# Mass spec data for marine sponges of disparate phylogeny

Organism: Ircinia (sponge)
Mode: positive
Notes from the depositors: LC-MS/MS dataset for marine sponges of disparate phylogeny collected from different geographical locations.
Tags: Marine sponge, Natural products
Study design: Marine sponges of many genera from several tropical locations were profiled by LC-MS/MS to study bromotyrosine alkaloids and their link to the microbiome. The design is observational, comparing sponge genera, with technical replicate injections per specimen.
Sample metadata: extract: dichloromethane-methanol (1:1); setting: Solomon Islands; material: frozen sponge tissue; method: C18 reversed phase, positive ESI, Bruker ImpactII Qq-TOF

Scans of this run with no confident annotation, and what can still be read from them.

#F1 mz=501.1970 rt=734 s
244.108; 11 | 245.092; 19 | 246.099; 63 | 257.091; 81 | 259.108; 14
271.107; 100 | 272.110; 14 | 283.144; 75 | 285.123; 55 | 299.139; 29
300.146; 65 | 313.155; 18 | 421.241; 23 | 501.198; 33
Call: Candidate ion formulas, none certain: C24H29N4O8+ (94% of fragment height). Precursor loses SO3 to 421.241.

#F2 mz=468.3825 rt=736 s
81.069; 53 "C6H9+" | 95.085; 37 "C7H11+" | 109.101; 29 "C8H13+" | 123.044; 49 "C7H7O2+" | 137.132; 22 "C10H17+"
161.059; 22 "C10H9O2+" | 163.075; 23 "C10H11O2+" | 189.091; 24 "C12H13O2+" | 205.096; 42 | 217.097; 27
231.137; 36 "C15H19O2+" | 381.278; 40 "C26H37O2+ loss of C5H13N" | 465.348; 100 | 466.351; 78
Call: Ion formula probably C31H50NO2+. Estimated probability 0.63.

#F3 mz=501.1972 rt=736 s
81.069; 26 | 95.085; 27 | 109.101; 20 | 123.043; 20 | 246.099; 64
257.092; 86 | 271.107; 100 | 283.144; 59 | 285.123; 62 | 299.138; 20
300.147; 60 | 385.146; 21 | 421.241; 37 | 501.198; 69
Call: Candidate ion formulas, none certain: C24H29N4O8+ (89% of fragment height). Precursor loses SO3 to 421.241. By mass alone: 109.101 C8H13+, 95.085 C7H11+, 81.069 C6H9+.

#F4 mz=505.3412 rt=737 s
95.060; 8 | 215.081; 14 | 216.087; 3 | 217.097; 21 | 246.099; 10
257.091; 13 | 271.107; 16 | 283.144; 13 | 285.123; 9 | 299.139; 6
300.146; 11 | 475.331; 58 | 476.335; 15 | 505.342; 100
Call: Candidate ion formulas, none certain: C32H45N2O3+ (82% of fragment height). If right, neutral C32H44N2O3, [M+H]+. If C32H45N2O3+: peaks explained: 475.331 C31H43N2O2+, 299.139 C17H19N2O3+, 285.123 C16H17N2O3+, 283.144 C17H19N2O2+, 271.107 C15H15N2O3+, 257.091 C14H13N2O3+, 217.097 C12H13N2O2+, 215.081 C12H11N2O2+, 95.060 C5H7N2+. Precursor loses CH2O to 475.331.

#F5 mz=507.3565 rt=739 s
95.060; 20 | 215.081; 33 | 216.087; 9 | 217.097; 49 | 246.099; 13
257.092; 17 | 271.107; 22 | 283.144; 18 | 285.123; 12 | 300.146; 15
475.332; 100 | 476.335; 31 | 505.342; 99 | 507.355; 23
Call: Candidate ion formulas, none certain: C32H47N2O3+ (82% of fragment height). Precursor loses CH4O to 475.332. By mass alone: 95.060 C5H7N2+.

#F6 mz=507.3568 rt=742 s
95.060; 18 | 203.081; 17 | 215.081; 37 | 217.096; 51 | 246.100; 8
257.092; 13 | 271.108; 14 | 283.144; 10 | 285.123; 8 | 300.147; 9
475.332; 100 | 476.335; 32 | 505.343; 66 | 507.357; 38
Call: Candidate ion formulas, none certain: C32H47N2O3+ (84% of fragment height). Precursor loses CH4O to 475.332. By mass alone: 95.060 C5H7N2+.

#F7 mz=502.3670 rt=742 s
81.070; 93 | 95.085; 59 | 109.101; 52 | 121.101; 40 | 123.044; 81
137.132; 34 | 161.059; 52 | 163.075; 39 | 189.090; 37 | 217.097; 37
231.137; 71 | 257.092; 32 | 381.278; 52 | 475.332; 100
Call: By mass alone: 137.132 C10H17+, 123.044 C7H7O2+, 121.101 C9H13+, 109.101 C8H13+, 95.085 C7H11+, 81.070 C6H9+.

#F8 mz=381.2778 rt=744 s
81.069; 20 "C6H9+" | 95.085; 28 "C7H11+" | 107.085; 12 "C8H11+" | 109.101; 23 "C8H13+" | 121.101; 13 "C9H13+"
122.060; 100 | 123.044; 83 "C7H7O2+" | 123.116; 16 "C9H15+" | 137.132; 13 "C10H17+" | 149.059; 13 "C9H9O2+"
149.132; 13 "C11H17+" | 161.059; 17 "C10H9O2+" | 163.075; 18 "C10H11O2+" | 381.279; 53 "C26H37O2+ precursor"
Call: Composition C26H37O2+; not identified further. Class: Prenol lipids. Estimated probability 0.92.
